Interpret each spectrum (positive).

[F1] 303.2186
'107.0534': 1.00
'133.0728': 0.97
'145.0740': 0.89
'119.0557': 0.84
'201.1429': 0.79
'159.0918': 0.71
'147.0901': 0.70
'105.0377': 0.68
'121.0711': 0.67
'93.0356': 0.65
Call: No confident formula. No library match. Elutes at 6.8 min.

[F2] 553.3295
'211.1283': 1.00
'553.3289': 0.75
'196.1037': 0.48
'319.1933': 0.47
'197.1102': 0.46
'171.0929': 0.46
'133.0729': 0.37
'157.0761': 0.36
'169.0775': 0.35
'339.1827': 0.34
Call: By mass alone: 157.0761 C10H9N2+. No confident formula. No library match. Elutes at 7.2 min.

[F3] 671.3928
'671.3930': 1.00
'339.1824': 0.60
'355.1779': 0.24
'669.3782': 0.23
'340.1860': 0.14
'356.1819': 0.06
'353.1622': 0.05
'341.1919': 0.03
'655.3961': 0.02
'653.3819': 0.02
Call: Ion formula probably C40H56NaO7+. Another ion of the same compound would help confirm this. Elutes at 6.6 min.

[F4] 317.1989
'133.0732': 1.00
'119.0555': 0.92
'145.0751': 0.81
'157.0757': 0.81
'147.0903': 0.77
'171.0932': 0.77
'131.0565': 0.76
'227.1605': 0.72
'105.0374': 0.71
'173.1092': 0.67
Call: By mass alone: 157.0757 C10H9N2+. No confident formula. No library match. Elutes at 6.1 min.

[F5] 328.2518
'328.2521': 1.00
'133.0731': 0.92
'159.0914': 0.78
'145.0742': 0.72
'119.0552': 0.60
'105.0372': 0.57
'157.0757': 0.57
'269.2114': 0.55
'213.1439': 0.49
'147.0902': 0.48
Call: No confident formula. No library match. Elutes at 7.3 min.

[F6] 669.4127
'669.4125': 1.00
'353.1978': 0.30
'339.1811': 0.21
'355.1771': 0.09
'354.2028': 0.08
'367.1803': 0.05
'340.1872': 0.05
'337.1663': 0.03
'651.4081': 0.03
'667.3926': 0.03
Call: Formula candidates: C38H57N2O8+ 0.09. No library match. Elutes at 7.1 min.

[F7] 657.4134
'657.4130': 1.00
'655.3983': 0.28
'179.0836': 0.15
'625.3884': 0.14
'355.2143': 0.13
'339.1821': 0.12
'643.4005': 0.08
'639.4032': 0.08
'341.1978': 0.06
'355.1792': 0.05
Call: Losses from the precursor: H2O to 639.4032. No confident formula. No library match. Elutes at 6.8 min.

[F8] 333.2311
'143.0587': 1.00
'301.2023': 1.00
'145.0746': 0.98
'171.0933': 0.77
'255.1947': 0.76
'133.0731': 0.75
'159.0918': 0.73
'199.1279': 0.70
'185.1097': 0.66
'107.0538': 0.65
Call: No confident formula. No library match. Elutes at 6.7 min.

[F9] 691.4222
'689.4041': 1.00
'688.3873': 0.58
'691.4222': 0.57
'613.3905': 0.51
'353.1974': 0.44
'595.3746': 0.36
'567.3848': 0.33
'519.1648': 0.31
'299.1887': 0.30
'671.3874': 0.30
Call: No confident formula. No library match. Elutes at 6.3 min.

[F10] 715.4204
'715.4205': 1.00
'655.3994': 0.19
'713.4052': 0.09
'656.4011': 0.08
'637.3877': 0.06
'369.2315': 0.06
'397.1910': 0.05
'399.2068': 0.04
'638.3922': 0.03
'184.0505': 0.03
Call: Ion formula probably C42H60NaO8+. Another ion of the same compound would help confirm this. Elutes at 6.6 min.

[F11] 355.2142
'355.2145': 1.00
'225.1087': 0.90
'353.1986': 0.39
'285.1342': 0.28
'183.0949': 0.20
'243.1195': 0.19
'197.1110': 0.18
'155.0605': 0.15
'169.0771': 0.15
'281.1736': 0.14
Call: No confident formula. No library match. Elutes at 6.1 min.

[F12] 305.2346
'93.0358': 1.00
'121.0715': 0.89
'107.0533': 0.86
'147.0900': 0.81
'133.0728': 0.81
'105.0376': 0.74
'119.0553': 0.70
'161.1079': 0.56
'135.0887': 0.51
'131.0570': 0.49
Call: By mass alone: 161.1079 C10H13N2+. No confident formula. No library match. Elutes at 7.2 min.

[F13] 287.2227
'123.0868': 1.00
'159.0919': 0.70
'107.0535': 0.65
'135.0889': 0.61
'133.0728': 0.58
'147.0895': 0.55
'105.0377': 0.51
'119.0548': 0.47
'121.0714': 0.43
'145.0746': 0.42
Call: No confident formula. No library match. Elutes at 6.5 min.

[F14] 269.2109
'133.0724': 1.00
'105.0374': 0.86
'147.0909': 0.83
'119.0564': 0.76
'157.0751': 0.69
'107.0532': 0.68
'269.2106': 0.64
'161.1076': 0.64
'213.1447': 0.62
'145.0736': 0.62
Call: No confident formula. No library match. Elutes at 7.4 min.

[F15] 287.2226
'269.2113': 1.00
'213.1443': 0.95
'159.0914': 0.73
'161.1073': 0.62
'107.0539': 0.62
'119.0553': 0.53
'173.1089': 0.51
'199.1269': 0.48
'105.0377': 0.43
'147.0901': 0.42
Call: Losses from the precursor: H2O to 269.2113. By mass alone: 161.1073 C10H13N2+. No confident formula. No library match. Elutes at 7.1 min.

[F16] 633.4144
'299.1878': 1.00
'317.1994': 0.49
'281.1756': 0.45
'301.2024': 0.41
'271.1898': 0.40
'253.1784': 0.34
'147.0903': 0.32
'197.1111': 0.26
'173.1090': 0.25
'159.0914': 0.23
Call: Ion formula probably C40H57O6+. Another ion of the same compound would help confirm this. Much of the strong signal is not assigned to this ion. Elutes at 6.1 min.

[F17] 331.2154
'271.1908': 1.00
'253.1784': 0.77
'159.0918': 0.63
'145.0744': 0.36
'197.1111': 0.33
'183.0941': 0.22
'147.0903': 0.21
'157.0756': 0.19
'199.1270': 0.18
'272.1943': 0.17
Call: By mass alone: 157.0756 C10H9N2+. No confident formula. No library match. Elutes at 6.2 min.

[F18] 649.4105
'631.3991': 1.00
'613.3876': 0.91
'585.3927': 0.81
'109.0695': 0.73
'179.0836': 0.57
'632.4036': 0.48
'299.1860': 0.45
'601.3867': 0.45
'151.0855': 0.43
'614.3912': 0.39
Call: Ion formula probably C40H57O7+. A better scan would help confirm this. Much of the strong signal is not assigned to this ion. Elutes at 6.6 min.

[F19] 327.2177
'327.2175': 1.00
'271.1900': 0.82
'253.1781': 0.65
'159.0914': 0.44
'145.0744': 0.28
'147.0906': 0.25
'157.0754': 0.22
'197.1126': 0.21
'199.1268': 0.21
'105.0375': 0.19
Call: No confident formula. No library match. Elutes at 6.1 min.

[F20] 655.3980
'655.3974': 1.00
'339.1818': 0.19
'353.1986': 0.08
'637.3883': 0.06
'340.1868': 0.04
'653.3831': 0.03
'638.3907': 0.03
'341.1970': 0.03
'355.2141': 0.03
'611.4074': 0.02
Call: Ion C40H56NaO6+, likely [M+Na]+ of C40H56O6; structure open. Elutes at 6.5 min.

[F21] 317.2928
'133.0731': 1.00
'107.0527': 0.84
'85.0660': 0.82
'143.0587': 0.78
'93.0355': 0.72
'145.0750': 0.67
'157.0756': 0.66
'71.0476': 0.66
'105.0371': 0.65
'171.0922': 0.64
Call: No confident formula. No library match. Elutes at 6.5 min.

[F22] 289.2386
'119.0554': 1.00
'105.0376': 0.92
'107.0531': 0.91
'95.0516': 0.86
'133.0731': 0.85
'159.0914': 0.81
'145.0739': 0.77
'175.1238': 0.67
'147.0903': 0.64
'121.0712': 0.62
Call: No confident formula. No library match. Elutes at 7.4 min.

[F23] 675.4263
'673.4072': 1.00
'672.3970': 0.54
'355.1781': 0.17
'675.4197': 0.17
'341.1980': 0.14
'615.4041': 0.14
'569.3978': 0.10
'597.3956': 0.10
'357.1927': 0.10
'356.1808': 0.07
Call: Ion formula probably C42H59O7+. A better scan would help confirm this. Elutes at 6.7 min.

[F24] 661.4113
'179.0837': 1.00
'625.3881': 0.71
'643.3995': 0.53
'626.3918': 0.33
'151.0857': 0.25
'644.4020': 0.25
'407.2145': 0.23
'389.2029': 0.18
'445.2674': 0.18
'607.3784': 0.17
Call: Losses from the precursor: H2O to 643.3995, 2 H2O to 625.3881, 3 H2O to 607.3784. No confident formula. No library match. Elutes at 6.5 min.

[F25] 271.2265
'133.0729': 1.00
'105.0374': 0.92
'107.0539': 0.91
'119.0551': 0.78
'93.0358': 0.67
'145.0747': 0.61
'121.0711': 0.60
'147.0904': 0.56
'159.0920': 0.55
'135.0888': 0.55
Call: No confident formula. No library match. Elutes at 7.0 min.

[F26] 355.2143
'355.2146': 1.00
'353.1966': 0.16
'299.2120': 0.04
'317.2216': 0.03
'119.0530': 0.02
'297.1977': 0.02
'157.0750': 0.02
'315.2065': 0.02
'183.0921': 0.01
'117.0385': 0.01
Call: Ion formula probably C23H28N2Na+. A better scan would help confirm this. Elutes at 6.5 min.

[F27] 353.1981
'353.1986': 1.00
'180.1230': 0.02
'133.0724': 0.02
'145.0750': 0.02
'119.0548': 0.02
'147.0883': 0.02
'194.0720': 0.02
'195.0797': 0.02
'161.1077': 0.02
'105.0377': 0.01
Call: By mass alone: 161.1077 C10H13N2+. No confident formula. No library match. Elutes at 6.2 min.

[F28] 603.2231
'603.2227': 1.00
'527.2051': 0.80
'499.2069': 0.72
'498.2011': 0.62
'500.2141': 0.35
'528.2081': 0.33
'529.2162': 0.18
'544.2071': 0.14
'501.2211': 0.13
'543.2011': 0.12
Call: Losses from the precursor: C2H4O2 to 543.2011. Formula candidates: C33H30F3N4O4+ 0.10. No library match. Elutes at 7.2 min.

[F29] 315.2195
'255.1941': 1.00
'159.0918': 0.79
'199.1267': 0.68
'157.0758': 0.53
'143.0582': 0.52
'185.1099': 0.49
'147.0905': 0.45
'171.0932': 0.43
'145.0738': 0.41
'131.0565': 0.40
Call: By mass alone: 157.0758 C10H9N2+. No confident formula. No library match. Elutes at 6.6 min.

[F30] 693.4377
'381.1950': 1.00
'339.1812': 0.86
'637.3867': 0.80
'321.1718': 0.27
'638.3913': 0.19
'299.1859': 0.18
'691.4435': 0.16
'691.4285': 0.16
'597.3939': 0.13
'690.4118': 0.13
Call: Ion formula probably C42H61O8+. A better scan would help confirm this. Elutes at 6.9 min.

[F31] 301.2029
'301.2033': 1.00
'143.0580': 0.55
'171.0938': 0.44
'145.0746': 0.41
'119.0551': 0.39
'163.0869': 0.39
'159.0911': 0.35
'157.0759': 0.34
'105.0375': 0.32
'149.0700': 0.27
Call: By mass alone: 157.0759 C10H9N2+. No confident formula. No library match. Elutes at 6.6 min.

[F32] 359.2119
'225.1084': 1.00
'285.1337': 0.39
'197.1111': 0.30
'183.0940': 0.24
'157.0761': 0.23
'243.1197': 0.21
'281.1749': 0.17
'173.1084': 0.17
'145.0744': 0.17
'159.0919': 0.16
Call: By mass alone: 157.0761 C10H9N2+. No confident formula. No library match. Elutes at 6.2 min.

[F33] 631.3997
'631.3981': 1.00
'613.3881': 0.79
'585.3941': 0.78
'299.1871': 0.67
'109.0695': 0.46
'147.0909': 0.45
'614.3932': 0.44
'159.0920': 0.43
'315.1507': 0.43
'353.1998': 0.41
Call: Ion formula probably C40H55O6+. Another ion of the same compound would help confirm this. Much of the strong signal is not assigned to this ion. Elutes at 6.4 min.

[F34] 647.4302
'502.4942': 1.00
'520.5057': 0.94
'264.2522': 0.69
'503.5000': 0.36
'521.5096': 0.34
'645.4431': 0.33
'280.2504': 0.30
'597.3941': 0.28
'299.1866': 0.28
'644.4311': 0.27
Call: No confident formula. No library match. Elutes at 7.1 min.

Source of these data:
Species: Sarcophyton glaucum
Instrument: maXis
Preparation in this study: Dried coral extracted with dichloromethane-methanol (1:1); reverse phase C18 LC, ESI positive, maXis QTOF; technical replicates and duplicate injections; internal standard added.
Strain: S. glaucum clade F
Setting: Wonder Channel
Extract: dichloromethane-methanol (1:1)
Method: C18 reverse phase, ESI positive, maXis
Material: soft coral crude extract
Latitude and longitude as deposited: 7.18 N, 134.36 E
Title: Sarcophyton coral samples from Palau
Accession: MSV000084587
